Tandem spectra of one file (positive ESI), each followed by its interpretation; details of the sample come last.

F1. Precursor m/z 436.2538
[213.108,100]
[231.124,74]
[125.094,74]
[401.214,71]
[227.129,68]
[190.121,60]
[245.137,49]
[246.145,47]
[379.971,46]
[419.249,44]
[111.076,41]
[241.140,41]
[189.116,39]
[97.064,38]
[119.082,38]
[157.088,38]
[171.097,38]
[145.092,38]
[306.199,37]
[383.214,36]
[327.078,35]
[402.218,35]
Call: Composition C20H38NO9+; not identified further. This scan alone may not settle the call. Eluted at 4.2 min.

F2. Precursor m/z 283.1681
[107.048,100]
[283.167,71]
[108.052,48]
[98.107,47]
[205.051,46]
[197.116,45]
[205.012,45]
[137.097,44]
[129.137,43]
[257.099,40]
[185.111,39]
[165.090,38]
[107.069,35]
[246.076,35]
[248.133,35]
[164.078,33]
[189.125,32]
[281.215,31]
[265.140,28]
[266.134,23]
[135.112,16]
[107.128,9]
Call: Ion formula probably C19H23O2+. This scan alone may not settle the call. Much of the strong signal is not assigned to this ion. Eluted at 4.5 min.

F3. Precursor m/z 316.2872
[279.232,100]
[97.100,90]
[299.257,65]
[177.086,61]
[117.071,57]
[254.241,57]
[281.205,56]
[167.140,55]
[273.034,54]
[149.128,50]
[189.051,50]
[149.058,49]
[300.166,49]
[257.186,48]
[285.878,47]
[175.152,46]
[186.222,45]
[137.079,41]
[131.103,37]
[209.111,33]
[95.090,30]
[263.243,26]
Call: Ion formula probably C18H38NO3+. This scan alone may not settle the call. Much of the strong signal is not assigned to this ion. Eluted at 5.2 min.

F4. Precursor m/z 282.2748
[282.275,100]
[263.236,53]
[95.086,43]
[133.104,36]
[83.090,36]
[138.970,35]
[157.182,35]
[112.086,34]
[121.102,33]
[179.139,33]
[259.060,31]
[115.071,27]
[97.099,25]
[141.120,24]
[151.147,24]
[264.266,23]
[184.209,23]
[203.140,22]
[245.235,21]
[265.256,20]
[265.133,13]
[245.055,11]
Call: Neutral losses: H2O to 264.266. No formula scored well. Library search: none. Eluted at 5.6 min.

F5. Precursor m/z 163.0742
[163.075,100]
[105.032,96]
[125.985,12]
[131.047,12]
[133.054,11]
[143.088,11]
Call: Ion formula probably C10H11O2+. Estimated probability 0.60. Eluted at 4.1 min.
Assigned peaks: 105.032 = C7H5O+ (loss of C3H6O); 163.075 = C10H11O2+ precursor
Chance of each structure for C10H10O2 [M+H]+: Allyl benzoate, C=CCOC(=O)c1ccccc1 35%; other 65%

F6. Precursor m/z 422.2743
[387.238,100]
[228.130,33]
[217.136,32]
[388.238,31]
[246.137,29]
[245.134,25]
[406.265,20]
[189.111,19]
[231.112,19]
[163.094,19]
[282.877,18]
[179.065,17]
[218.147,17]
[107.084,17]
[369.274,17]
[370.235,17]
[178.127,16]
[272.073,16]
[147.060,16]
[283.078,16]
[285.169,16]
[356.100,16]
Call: Ion formula probably C21H38F2NO5+. This scan alone may not settle the call. Eluted at 4.3 min.

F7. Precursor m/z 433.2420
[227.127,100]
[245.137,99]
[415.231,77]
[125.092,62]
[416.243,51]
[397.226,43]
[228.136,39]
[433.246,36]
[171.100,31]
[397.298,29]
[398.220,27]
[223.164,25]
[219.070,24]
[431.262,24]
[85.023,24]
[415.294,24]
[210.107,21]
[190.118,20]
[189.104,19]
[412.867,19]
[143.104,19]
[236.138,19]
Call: Composition C21H37O9+; not identified further. This scan alone may not settle the call. Eluted at 4.4 min.

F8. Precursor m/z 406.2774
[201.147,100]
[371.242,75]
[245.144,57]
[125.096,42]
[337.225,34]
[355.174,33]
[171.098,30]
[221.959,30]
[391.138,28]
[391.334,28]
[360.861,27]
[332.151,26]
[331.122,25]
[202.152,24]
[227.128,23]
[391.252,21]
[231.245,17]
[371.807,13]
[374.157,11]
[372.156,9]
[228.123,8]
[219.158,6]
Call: Composition C20H40NO7+; not identified further. This scan alone may not settle the call. Eluted at 5.7 min.

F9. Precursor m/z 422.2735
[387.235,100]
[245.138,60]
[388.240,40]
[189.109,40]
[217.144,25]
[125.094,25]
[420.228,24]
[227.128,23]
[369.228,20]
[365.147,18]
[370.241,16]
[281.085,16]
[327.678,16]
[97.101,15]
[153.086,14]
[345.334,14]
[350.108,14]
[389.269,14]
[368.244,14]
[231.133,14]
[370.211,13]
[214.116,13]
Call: Neutral losses: H2O + NH3 to 387.235, 3 H2O to 368.244. Fragments with one fitting formula: 97.101 C7H13+. No formula scored well. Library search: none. Eluted at 4.3 min.

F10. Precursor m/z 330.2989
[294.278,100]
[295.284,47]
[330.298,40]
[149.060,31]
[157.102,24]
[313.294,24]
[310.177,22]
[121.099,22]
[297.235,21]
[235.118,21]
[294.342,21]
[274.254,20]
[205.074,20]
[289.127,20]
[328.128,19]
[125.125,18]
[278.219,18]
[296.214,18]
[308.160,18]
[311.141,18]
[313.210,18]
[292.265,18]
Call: Composition C19H40NO3+; not identified further. This scan alone may not settle the call. Much of the strong signal is not assigned to this ion. Eluted at 5.3 min.

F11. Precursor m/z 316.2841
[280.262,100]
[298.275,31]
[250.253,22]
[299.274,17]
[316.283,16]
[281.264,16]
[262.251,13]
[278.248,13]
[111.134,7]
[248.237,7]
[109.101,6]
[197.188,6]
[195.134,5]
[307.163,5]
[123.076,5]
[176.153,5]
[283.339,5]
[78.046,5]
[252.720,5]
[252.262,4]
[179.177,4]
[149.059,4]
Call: C18H38NO3+; most likely C18H37NO3 as [M+H]+. No structure assigned. Estimated probability 0.77. Eluted at 5.0 min.
Assigned peaks: 109.101 = C8H13+; 197.188 = C13H25O+; 248.237 = C17H30N+ (loss of CH8O3); 250.253 = C17H32N+ (loss of CH6O3); 262.251 = C18H32N+ (loss of 3 H2O); 280.262 = C18H34NO+ (loss of 2 H2O); 298.275 = C18H36NO2+ (loss of H2O); 316.283 = C18H38NO3+ precursor

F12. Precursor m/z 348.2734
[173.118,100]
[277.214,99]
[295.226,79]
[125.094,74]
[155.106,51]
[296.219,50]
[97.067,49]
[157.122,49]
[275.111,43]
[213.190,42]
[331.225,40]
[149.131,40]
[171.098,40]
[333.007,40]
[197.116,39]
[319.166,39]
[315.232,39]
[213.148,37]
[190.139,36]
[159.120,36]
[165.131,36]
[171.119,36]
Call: Ion formula probably C18H38NO5+. This scan alone may not settle the call. Much of the strong signal is not assigned to this ion. Eluted at 4.3 min.

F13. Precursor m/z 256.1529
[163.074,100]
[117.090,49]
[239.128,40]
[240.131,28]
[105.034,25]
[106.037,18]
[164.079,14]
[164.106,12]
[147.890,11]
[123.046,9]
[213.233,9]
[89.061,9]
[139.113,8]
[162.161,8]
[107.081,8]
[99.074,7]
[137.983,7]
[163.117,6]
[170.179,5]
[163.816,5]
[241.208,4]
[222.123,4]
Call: Composition C13H22NO4+; not identified further. This scan alone may not settle the call. Much of the strong signal is not assigned to this ion. Eluted at 4.3 min.

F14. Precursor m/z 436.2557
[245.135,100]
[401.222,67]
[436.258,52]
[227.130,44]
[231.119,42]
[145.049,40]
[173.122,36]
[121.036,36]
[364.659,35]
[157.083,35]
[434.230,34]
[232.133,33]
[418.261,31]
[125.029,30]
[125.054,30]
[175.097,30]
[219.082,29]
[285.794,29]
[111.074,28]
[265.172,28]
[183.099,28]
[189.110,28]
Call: Composition C20H38NO9+; not identified further. This scan alone may not settle the call. Eluted at 4.2 min.

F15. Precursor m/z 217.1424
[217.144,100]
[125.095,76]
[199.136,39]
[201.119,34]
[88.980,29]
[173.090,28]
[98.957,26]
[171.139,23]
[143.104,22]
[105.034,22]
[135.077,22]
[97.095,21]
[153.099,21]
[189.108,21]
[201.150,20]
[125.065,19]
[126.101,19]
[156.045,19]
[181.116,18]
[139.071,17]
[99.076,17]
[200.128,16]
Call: Composition C11H21O4+; not identified further. This scan alone may not settle the call. Much of the strong signal is not assigned to this ion. Eluted at 4.4 min.

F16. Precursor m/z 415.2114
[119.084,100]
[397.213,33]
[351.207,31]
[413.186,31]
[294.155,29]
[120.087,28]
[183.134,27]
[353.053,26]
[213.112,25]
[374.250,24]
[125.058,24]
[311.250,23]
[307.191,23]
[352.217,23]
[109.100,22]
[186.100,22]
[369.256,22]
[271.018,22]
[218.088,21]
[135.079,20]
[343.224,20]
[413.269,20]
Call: Ion formula probably C24H31O6+. This scan alone may not settle the call. Much of the strong signal is not assigned to this ion. Eluted at 5.4 min.

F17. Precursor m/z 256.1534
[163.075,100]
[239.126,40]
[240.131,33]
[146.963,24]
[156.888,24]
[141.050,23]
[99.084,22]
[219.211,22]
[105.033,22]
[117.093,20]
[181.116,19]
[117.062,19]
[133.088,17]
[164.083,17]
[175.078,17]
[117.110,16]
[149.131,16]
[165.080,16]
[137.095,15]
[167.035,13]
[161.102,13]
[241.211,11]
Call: Ion formula probably C13H22NO4+. This scan alone may not settle the call. Much of the strong signal is not assigned to this ion. Eluted at 4.3 min.

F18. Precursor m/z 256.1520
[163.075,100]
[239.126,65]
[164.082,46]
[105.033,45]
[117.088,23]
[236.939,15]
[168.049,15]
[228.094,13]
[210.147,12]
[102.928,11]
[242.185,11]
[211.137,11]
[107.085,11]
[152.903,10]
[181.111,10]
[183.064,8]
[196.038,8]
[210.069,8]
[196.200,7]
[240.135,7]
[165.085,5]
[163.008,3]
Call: C13H22NO4+; most likely C13H18O4 as [M+NH4]+. No structure assigned. Likely class: Benzene and substituted derivatives. This scan alone may not settle the call. Estimated probability 0.83. Eluted at 4.2 min.
Assigned peaks: 105.033 = C7H5O+; 107.085 = C8H11+; 163.075 = C10H11O2+ (loss of C3H11NO2); 183.064 = C9H11O4+ (loss of C4H11N); 210.147 = C12H20NO2+ (loss of CH2O2); 239.126 = C13H19O4+ (loss of NH3)

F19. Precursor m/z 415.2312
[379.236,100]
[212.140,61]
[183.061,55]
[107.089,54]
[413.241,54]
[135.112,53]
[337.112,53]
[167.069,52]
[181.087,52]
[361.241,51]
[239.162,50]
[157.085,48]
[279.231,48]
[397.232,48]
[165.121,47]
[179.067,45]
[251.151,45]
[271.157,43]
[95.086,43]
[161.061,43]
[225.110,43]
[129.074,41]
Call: Ion formula probably C21H35O8+. Another ion of the same compound would help confirm this. Much of the strong signal is not assigned to this ion. Eluted at 4.5 min.

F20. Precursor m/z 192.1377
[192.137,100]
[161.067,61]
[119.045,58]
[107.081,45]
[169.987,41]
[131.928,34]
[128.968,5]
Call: Composition C12H18NO+; not identified further. This scan alone may not settle the call. Much of the strong signal is not assigned to this ion. Eluted at 4.4 min.

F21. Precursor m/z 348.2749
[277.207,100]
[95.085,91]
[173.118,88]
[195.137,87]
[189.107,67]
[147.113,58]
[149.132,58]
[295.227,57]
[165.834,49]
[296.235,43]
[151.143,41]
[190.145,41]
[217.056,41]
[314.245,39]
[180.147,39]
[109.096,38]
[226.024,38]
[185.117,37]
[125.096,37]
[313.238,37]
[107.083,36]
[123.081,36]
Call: Ion formula probably C18H38NO5+. This scan alone may not settle the call. Much of the strong signal is not assigned to this ion. Eluted at 4.3 min.

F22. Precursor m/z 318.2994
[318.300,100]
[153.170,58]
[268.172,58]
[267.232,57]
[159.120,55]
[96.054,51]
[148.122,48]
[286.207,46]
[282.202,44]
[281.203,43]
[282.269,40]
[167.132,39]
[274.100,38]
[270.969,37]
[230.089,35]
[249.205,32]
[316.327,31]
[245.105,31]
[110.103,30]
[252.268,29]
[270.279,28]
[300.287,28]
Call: Ion formula probably C18H40NO3+. Much of the strong signal is not assigned to this ion. Eluted at 5.5 min.

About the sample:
Organism or sample type: Homo sapiens
Acquired on: maXis
Study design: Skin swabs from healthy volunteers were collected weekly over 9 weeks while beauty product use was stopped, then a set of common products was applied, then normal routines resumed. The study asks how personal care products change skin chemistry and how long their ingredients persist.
Clinical group: healthy
Treatment: personal products resumed
Method: C18 positive ESI, maXis Q-TOF
Time: week 9
Material: skin swab, Foot
Study: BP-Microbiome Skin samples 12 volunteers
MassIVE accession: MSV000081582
